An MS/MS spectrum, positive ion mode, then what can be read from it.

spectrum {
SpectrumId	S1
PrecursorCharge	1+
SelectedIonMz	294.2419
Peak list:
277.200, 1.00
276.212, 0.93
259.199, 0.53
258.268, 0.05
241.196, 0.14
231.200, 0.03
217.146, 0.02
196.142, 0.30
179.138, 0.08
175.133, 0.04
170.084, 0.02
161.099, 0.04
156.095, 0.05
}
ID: The ion is C18H32NO2+. A better scan would help confirm this. Much of the strong signal is not assigned to this ion. Retention 5.2 min.

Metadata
Source given for the study: soil microbial community
MS platform: LTQ Orbitrap Velos Pro
This injection: material: arid grassland soil; time: 180 min after wet-up; treatment: rewetting with water to 19% gravimetric water; method: LC-MS/MS positive mode, reversed-phase lipidomics
Title: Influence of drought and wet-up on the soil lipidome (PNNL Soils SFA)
